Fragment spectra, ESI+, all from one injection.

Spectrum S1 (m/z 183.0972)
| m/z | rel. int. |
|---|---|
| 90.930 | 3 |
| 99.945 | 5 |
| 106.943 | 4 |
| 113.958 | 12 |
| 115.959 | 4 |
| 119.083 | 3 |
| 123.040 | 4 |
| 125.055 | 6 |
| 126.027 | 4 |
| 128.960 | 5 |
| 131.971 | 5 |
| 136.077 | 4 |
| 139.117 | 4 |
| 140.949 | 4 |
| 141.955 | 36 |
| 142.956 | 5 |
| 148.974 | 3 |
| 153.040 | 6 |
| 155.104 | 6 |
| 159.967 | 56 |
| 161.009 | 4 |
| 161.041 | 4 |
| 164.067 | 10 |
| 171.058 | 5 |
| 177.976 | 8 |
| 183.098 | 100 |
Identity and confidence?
Reads as inorganic or metal-containing ion. A better scan would help confirm this. (p = 0.78). tR 82 s.

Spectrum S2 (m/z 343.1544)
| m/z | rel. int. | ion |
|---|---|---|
| 95.083 | 5 |  |
| 105.028 | 19 |  |
| 157.052 | 5 |  |
| 158.997 | 8 |  |
| 163.074 | 100 | C10H11O2+ |
| 164.075 | 14 |  |
| 182.072 | 6 |  |
| 183.100 | 9 | C10H15O3+ |
| 211.031 | 5 |  |
| 232.997 | 4 |  |
| 237.084 | 8 |  |
| 247.931 | 6 |  |
| 254.016 | 5 |  |
| 265.024 | 4 |  |
| 282.991 | 8 |  |
| 284.924 | 4 |  |
| 292.024 | 5 |  |
| 313.210 | 6 |  |
| 315.036 | 4 |  |
What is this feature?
Likely Di(propylene glycol) dibenzoate, CC(COCC(C)OC(=O)c1ccccc1)OC(=O)c1ccccc1 or a close isomer (C20H22O5, [M+H]+). A better scan would help confirm this. (p = 0.79). tR 82 s.
Chance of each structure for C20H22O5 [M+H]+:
- Di(propylene glycol) dibenzoate, CC(COCC(C)OC(=O)c1ccccc1)OC(=O)c1ccccc1 39%
- 2-(2-benzoyloxypropoxy)propyl benzoate, CC(COC(=O)c1ccccc1)OCC(C)OC(=O)c1ccccc1 9%
- 3-(3-benzoyloxypropoxy)propyl benzoate, O=C(OCCCOCCCOC(=O)c1ccccc1)c1ccccc1 8%
- 2-(1-benzoyloxypropan-2-yloxy)propyl benzoate, CC(COC(=O)c1ccccc1)OC(C)COC(=O)c1ccccc1 7%
- not listed 37%

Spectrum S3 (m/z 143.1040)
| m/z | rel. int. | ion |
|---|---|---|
| 83.076 | 2 |  |
| 84.955 | 2 |  |
| 85.024 | 2 | C2H6NaO2+ |
| 85.059 | 15 |  |
| 86.063 | 3 |  |
| 87.039 | 2 |  |
| 90.931 | 2 |  |
| 97.095 | 17 |  |
| 101.958 | 3 |  |
| 106.936 | 2 |  |
| 107.083 | 12 |  |
| 111.038 | 2 |  |
| 118.941 | 3 |  |
| 124.106 | 2 |  |
| 125.092 | 41 | C6H14NaO+ |
| 143.105 | 100 | precursor |
What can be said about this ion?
Ion formula probably C6H16NaO2+. Another ion of the same compound would help confirm this. (p = 0.82). tR 84 s.

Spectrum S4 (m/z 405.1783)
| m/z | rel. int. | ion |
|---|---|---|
| 149.059 | 6 | C9H9O2+ |
| 149.135 | 11 |  |
| 163.073 | 7 | C10H11O2+ |
| 169.052 | 6 |  |
| 181.048 | 16 | C9H9O4+ |
| 182.178 | 7 |  |
| 185.044 | 9 |  |
| 199.065 | 22 |  |
| 203.043 | 7 | C10H7N2O3+ |
| 211.143 | 5 |  |
| 217.080 | 42 |  |
| 219.093 | 9 | C15H11N2+ |
| 233.078 | 13 | C13H13O4+ |
| 235.082 | 15 |  |
| 243.056 | 6 |  |
| 245.034 | 7 |  |
| 245.070 | 100 | C16H9N2O+ |
| 246.072 | 6 |  |
| 247.054 | 12 |  |
| 249.140 | 8 | C17H17N2+ |
| 252.033 | 8 |  |
| 257.053 | 7 | C13H9N2O4+ |
| 261.173 | 6 |  |
| 263.080 | 89 | C16H11N2O2+ |
| 275.037 | 8 |  |
| 315.140 | 11 |  |
| 328.100 | 9 |  |
| 329.910 | 9 |  |
| 333.152 | 6 |  |
| 334.082 | 6 |  |
| 341.174 | 6 |  |
| 341.983 | 6 |  |
| 359.178 | 24 |  |
| 360.176 | 26 |  |
| 384.119 | 6 |  |
| 403.205 | 6 |  |
Identity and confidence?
Ion formula probably C24H25N2O4+. A better scan would help confirm this. (p = 0.78). tR 88 s.

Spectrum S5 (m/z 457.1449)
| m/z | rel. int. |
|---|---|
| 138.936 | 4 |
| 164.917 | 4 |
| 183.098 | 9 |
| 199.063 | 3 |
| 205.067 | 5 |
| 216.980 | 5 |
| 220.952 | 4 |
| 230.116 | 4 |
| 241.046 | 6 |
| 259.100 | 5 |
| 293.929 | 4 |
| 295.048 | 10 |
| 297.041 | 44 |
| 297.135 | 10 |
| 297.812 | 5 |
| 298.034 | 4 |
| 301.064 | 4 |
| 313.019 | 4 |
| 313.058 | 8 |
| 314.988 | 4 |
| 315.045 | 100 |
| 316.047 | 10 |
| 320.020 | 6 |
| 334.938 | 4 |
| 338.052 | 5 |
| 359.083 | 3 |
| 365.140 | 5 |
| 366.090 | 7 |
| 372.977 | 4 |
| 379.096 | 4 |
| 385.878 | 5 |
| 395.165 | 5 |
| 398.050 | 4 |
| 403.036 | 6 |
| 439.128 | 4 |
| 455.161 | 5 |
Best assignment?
No annotation. tR 92 s.

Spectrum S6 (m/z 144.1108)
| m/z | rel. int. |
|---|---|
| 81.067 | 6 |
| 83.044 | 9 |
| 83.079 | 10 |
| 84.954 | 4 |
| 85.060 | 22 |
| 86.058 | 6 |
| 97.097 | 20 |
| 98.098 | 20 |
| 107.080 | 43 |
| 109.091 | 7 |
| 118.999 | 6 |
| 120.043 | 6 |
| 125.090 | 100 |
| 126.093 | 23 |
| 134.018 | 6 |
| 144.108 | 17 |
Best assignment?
Fragments with one fitting formula: 86.058 C4H8NO+. tR 94 s.

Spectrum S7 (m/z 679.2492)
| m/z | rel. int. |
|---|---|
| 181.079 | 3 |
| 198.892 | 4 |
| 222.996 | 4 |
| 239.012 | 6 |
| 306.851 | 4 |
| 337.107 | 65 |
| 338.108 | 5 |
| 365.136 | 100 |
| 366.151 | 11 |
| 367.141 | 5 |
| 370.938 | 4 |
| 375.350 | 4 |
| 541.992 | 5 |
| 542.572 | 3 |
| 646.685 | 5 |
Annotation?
Ion formula probably C35H35N8O5S+. A better scan would help confirm this. (p = 0.62). tR 96 s.
Chance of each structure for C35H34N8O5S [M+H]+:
- [C-]#[N+]C(=Cc1cc2c(s1)-c1ccc(N(C)CCOC(=O)NCc3ccc(COc4nc(N)nc5nc[nH]c45)cc3)cc1C2(C)C)C(=O)OC 9%
- COC(=O)C(C#N)=Cc1cc2c(s1)-c1ccc(N(C)CCOC(=O)NCc3ccc(COc4nc(N)nc5nc[nH]c45)cc3)cc1C2(C)C 4%
- not listed 87%

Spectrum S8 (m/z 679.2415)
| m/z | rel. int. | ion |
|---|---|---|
| 183.096 | 3 |  |
| 262.883 | 4 |  |
| 337.104 | 55 |  |
| 338.107 | 10 |  |
| 339.123 | 4 |  |
| 358.185 | 4 |  |
| 362.993 | 4 |  |
| 365.137 | 100 |  |
| 366.141 | 29 |  |
| 367.141 | 7 |  |
| 389.080 | 4 |  |
| 441.006 | 3 |  |
| 442.770 | 3 |  |
| 465.120 | 3 |  |
| 520.070 | 7 | C27H14N5O5S+ |
| 533.084 | 3 |  |
| 585.512 | 4 |  |
Annotation?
Ion formula probably C35H35N8O5S+. A better scan would help confirm this. (p = 0.60). tR 98 s.
Chance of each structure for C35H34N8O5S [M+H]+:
- [C-]#[N+]C(=Cc1cc2c(s1)-c1ccc(N(C)CCOC(=O)NCc3ccc(COc4nc(N)nc5nc[nH]c45)cc3)cc1C2(C)C)C(=O)OC 9%
- COC(=O)C(C#N)=Cc1cc2c(s1)-c1ccc(N(C)CCOC(=O)NCc3ccc(COc4nc(N)nc5nc[nH]c45)cc3)cc1C2(C)C 4%
- not listed 87%

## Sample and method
Organism: Homo sapiens
Acquired on: maXis
Study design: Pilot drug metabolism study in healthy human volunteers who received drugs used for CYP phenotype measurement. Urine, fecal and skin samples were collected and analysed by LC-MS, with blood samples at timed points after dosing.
Run details: clinical group: healthy; material: skin
Data set: DrugMetabolism
MassIVE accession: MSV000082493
